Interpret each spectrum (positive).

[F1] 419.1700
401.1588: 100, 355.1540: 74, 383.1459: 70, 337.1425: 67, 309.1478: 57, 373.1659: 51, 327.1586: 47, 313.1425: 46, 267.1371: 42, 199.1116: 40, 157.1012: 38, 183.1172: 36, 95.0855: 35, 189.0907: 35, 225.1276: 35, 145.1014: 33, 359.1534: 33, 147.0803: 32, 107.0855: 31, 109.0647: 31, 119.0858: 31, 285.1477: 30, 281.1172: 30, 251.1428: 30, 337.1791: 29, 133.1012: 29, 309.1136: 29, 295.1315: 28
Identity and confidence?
Precursor loses H2O to 401.1588, CH2O2 to 373.1659, CH2O2 + H2O to 355.1540. Small ions: 157.1012 C12H13+, 145.1014 C11H13+, 133.1012 C10H13+, 119.0858 C9H11+, 109.0647 C7H9O+, 107.0855 C8H11+, 95.0855 C7H11+. Formula: undetermined. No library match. Observed at 5.1 min.

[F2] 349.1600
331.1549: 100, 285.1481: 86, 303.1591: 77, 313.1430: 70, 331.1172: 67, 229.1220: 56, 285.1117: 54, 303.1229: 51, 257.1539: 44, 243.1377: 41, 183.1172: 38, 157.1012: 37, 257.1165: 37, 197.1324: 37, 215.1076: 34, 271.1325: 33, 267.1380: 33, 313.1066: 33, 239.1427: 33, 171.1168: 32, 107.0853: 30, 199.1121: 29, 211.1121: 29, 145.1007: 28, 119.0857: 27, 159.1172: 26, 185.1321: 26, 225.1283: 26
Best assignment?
Small ions: 171.1168 C13H15+, 159.1172 C12H15+, 157.1012 C12H13+, 145.1007 C11H13+, 119.0857 C9H11+, 107.0853 C8H11+. Formula: undetermined. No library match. Observed at 5.2 min.

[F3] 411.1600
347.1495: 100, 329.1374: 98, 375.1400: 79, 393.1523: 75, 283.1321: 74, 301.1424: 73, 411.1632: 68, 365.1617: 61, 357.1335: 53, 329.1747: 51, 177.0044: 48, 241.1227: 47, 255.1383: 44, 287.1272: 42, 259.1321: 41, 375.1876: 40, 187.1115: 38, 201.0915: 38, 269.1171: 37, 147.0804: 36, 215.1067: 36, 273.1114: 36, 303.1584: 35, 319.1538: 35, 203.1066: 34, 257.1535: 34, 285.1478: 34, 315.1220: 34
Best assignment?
Reads as metal adduct ion. Estimated probability 0.66. Observed at 5.2 min.

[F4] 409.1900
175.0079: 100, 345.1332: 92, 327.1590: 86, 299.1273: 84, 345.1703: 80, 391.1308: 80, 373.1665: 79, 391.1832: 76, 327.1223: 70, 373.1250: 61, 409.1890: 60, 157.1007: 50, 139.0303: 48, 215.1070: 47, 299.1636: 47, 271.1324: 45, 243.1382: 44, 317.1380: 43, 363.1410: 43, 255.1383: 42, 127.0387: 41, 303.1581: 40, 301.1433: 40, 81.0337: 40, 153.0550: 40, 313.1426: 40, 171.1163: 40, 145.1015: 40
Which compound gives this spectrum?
Probably not a sample metabolite as such: calcium adduct ion, CaC17H36NO5Cl+. Estimated probability 0.67. Observed at 5.2 min.

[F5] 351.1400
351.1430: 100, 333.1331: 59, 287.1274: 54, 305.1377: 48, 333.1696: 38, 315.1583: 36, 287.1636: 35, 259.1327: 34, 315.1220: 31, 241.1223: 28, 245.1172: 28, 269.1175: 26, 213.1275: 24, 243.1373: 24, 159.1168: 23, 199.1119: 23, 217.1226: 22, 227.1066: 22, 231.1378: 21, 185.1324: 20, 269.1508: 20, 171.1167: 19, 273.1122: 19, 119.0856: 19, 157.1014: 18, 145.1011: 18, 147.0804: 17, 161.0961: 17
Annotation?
Probably not a sample metabolite as such: calcium adduct ion, CaC18H28O2Cl+. Estimated probability 0.57. Observed at 5.3 min.

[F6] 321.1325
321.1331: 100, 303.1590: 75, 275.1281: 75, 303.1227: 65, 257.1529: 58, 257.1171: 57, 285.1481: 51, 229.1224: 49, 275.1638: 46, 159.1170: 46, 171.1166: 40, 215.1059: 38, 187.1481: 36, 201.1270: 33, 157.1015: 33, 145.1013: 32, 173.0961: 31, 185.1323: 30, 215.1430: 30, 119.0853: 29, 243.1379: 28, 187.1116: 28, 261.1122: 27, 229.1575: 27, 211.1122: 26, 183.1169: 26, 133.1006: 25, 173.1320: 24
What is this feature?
Ion C17H21O6+, likely [M+H]+ of C17H20O6; structure open. Estimated probability 0.89. Observed at 5.3 min.
Peak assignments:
- 119.0853 C9H11+
- 133.1006 C10H13+
- 145.1013 C11H13+
- 157.1015 C12H13+
- 159.1170 C12H15+
- 171.1166 C13H15+
- 173.0961 C12H13O+
- 173.1320 C13H17+
- 183.1169 C14H15+
- 185.1323 C14H17+
- 187.1116 C13H15O+
- 187.1481 C14H19+
- 201.1270 C14H17O+
- 211.1122 C15H15O+
- 215.1059 C14H15O2+
- 215.1430 C15H19O+
- 229.1224 C15H17O2+ (loss of C2H4O4)
- 243.1379 C16H19O2+ (loss of CH2O4)
- 257.1171 C16H17O3+ (loss of CH2O2 + H2O)
- 261.1122 C15H17O4+ (loss of C2H4O2)
- 275.1281 C16H19O4+ (loss of CH2O2)
- 303.1227 C17H19O5+ (loss of H2O)
- 321.1331 C17H21O6+ precursor

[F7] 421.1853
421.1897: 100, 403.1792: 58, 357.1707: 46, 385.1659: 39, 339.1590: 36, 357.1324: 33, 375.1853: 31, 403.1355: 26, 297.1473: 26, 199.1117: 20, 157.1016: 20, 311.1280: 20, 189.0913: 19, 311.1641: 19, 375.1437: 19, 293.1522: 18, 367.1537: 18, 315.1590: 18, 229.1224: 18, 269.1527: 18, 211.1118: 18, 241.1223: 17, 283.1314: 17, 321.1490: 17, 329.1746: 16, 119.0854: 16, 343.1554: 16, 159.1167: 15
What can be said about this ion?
Precursor loses C2H6O to 375.1437, 3 H2O to 367.1537, CH2O2 + H2O to 357.1707, C6H12O6 to 241.1223. Small ions: 159.1167 C12H15+, 157.1016 C12H13+, 119.0854 C9H11+. Formula: undetermined. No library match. Observed at 5.4 min.

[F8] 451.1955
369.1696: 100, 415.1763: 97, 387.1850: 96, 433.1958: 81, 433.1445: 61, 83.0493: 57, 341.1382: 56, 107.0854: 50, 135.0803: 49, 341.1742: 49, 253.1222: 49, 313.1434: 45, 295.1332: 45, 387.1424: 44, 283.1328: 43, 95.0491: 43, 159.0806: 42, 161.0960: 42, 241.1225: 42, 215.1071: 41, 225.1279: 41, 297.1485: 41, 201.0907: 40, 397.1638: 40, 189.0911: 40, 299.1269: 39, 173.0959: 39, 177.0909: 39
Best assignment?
Ion formula probably C23H31O9+. This scan alone may not settle the call. Estimated probability 0.75. Observed at 5.4 min.
Peak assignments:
- 83.0493 C5H7O+
- 95.0491 C6H7O+
- 107.0854 C8H11+
- 135.0803 C9H11O+
- 159.0806 C11H11O+
- 161.0960 C11H13O+
- 173.0959 C12H13O+
- 177.0909 C11H13O2+
- 189.0911 C12H13O2+
- 201.0907 C13H13O2+
- 215.1071 C14H15O2+
- 225.1279 C16H17O+
- 241.1225 C16H17O2+
- 253.1222 C17H17O2+
- 283.1328 C18H19O3+
- 297.1485 C19H21O3+
- 299.1269 C18H19O4+
- 313.1434 C19H21O4+
- 341.1382 C20H21O5+
- 341.1742 C21H25O4+
- 369.1696 C22H25O5+ (loss of CH6O4)
- 397.1638 C23H25O6+ (loss of 3 H2O)
- 415.1763 C23H27O7+ (loss of 2 H2O)

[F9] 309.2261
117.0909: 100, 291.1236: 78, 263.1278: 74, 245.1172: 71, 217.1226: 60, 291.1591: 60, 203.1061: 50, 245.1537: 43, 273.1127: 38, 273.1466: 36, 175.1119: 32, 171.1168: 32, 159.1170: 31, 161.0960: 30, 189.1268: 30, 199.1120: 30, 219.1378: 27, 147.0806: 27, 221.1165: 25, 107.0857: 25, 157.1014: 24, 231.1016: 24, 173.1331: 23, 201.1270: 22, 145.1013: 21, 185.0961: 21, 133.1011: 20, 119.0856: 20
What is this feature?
Ion C15H33O6+, likely [M+H]+ of C15H32O6; structure open. Some main peaks are unassigned, so the spectrum may be mixed. Observed at 5.4 min.

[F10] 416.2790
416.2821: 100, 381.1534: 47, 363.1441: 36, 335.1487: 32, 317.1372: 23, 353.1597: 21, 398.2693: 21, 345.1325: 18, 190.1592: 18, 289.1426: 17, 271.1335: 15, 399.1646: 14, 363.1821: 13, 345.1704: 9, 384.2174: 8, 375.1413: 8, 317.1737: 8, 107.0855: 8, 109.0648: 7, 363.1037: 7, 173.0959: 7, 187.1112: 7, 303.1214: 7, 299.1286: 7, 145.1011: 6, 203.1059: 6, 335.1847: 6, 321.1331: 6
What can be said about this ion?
Ion formula probably C25H38NO4+. Observed at 5.4 min.

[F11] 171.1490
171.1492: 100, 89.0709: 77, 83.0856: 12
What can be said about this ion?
Ion C9H19N2O+, likely [M+H]+ of C9H18N2O; structure open. Estimated probability 0.93. Observed at 5.5 min.
Structure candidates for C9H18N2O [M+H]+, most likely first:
- 2-amino-N-cyclohexylpropanamide, CC(N)C(=O)NC1CCCCC1, p=8%
- 2-(methylamino)-N-(1-methylcyclopentyl)acetamide, CNCC(=O)NC1(C)CCCC1, p=4%
- 1-Cyclohexyl-3-ethylurea, CCNC(=O)NC1CCCCC1, p=4%
- not listed, p=84%
Peak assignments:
- 83.0856 C6H11+ (loss of C3H8N2O)
- 89.0709 C3H9N2O+ (loss of C6H10)
- 171.1492 C9H19N2O+ precursor

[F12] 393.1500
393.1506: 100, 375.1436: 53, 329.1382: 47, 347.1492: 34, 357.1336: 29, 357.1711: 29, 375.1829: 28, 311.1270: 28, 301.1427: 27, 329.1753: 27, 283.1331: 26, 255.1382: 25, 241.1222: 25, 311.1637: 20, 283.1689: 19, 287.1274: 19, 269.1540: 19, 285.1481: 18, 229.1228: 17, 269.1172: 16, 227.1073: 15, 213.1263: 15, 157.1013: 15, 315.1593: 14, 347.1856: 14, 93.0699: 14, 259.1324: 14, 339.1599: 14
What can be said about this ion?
Probably not a sample metabolite as such: calcium adduct ion, CaC15H31NO6S+. Estimated probability 0.52. Observed at 5.5 min.

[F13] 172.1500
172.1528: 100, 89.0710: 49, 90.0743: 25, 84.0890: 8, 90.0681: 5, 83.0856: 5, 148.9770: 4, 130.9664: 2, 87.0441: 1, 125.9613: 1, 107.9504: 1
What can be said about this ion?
Formula: undetermined. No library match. Observed at 5.5 min.

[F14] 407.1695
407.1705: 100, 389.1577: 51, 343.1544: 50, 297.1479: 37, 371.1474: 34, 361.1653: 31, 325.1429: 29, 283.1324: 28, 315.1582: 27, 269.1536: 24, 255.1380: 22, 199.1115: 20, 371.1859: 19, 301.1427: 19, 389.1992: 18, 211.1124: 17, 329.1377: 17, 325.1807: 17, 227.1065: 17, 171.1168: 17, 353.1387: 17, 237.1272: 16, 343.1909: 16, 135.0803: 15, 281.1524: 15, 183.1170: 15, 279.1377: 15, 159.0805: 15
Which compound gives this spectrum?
Ion C21H27O8+, likely [M+H]+ of C21H26O8; structure open. Estimated probability 0.84. Observed at 5.5 min.
Peak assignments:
- 135.0803 C9H11O+
- 159.0805 C11H11O+
- 171.1168 C13H15+
- 183.1170 C14H15+
- 199.1115 C14H15O+
- 211.1124 C15H15O+
- 227.1065 C15H15O2+
- 237.1272 C17H17O+
- 255.1380 C17H19O2+
- 269.1536 C18H21O2+
- 279.1377 C19H19O2+
- 283.1324 C18H19O3+
- 297.1479 C19H21O3+
- 301.1427 C18H21O4+
- 315.1582 C19H23O4+ (loss of C2H4O4)
- 325.1429 C20H21O4+ (loss of CH6O4)
- 329.1377 C19H21O5+ (loss of C2H6O3)
- 343.1544 C20H23O5+ (loss of CH2O2 + H2O)
- 353.1387 C21H21O5+ (loss of 3 H2O)
- 361.1653 C20H25O6+ (loss of CH2O2)
- 407.1705 C21H27O8+ precursor

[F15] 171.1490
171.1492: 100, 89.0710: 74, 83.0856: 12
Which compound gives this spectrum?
Ion C9H19N2O+, likely [M+H]+ of C9H18N2O; structure open. Estimated probability 0.93. Observed at 5.6 min.
Structure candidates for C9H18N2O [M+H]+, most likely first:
- 2-amino-N-cyclohexylpropanamide, CC(N)C(=O)NC1CCCCC1, p=8%
- 2-(methylamino)-N-(1-methylcyclopentyl)acetamide, CNCC(=O)NC1(C)CCCC1, p=4%
- 1-Cyclohexyl-3-ethylurea, CCNC(=O)NC1CCCCC1, p=4%
- not listed, p=84%
Peak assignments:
- 83.0856 C6H11+ (loss of C3H8N2O)
- 89.0710 C3H9N2O+ (loss of C6H10)
- 171.1492 C9H19N2O+ precursor

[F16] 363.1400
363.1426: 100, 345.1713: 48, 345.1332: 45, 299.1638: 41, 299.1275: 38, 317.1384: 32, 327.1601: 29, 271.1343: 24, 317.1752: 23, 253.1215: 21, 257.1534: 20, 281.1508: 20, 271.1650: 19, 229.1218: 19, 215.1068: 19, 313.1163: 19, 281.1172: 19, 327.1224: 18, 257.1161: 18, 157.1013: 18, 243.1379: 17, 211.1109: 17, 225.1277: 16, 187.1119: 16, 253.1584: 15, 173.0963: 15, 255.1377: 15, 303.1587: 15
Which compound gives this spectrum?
Small ions: 157.1013 C12H13+. Formula: undetermined. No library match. Observed at 5.6 min.

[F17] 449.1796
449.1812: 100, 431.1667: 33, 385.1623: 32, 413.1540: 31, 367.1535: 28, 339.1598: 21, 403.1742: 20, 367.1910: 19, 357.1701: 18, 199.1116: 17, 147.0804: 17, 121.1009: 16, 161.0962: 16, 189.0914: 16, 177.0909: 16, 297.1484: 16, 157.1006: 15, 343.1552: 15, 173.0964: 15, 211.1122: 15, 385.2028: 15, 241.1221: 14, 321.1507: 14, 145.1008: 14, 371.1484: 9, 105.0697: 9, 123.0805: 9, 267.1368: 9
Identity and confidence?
Ion formula probably C23H29O9+. Estimated probability 0.62. Observed at 5.6 min.
Peak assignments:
- 105.0697 C8H9+
- 121.1009 C9H13+
- 123.0805 C8H11O+
- 145.1008 C11H13+
- 147.0804 C10H11O+
- 157.1006 C12H13+
- 161.0962 C11H13O+
- 173.0964 C12H13O+
- 177.0909 C11H13O2+
- 189.0914 C12H13O2+
- 199.1116 C14H15O+
- 211.1122 C15H15O+
- 241.1221 C16H17O2+
- 297.1484 C19H21O3+
- 339.1598 C21H23O4+
- 343.1552 C20H23O5+
- 357.1701 C21H25O5+ (loss of C2H4O4)
- 367.1535 C22H23O5+ (loss of CH6O4)
- 371.1484 C21H23O6+ (loss of C2H6O3)
- 403.1742 C22H27O7+ (loss of CH2O2)
- 449.1812 C23H29O9+ precursor

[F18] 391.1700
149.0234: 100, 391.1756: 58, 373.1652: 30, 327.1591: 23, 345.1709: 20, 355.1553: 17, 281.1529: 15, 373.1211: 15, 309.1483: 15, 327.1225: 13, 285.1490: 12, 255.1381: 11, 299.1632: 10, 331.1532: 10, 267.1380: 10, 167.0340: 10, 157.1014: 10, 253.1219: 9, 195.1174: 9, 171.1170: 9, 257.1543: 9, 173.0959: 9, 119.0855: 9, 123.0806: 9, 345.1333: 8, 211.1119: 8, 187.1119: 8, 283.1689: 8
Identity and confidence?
Probably not a sample metabolite as such: calcium adduct ion, CaC16H33NO5S+. Estimated probability 0.53. Observed at 5.7 min.

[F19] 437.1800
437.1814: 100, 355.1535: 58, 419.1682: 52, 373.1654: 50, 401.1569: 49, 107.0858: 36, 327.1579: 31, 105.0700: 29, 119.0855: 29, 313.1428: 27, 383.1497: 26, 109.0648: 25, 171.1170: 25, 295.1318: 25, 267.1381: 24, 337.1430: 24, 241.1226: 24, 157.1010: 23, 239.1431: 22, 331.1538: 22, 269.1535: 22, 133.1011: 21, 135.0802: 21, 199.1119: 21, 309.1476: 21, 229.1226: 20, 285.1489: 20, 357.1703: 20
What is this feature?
Ion C22H29O9+, likely [M+H]+ of C22H28O9; structure open. Class: Prenol lipids. Estimated probability 0.90. Observed at 5.8 min.
Peak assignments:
- 105.0700 C8H9+
- 107.0858 C8H11+
- 109.0648 C7H9O+
- 119.0855 C9H11+
- 133.1011 C10H13+
- 135.0802 C9H11O+
- 157.1010 C12H13+
- 171.1170 C13H15+
- 199.1119 C14H15O+
- 229.1226 C15H17O2+
- 239.1431 C17H19O+
- 241.1226 C16H17O2+
- 267.1381 C18H19O2+
- 269.1535 C18H21O2+
- 285.1489 C18H21O3+
- 295.1318 C19H19O3+
- 309.1476 C20H21O3+
- 313.1428 C19H21O4+
- 327.1579 C20H23O4+
- 331.1538 C19H23O5+
- 337.1430 C21H21O4+
- 355.1535 C21H23O5+ (loss of CH6O4)
- 357.1703 C21H25O5+ (loss of CH4O4)
- 373.1654 C21H25O6+ (loss of CH2O2 + H2O)
- 383.1497 C22H23O6+ (loss of 3 H2O)
- 437.1814 C22H29O9+ precursor

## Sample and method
Source given for the study: environmental samples
Acquired on: Q Exactive
Sample: method: C18 reverse phase, positive ESI, Q Exactive; material: seawater dissolved organic matter; extract: PPL solid-phase extraction, methanol elution
Dataset: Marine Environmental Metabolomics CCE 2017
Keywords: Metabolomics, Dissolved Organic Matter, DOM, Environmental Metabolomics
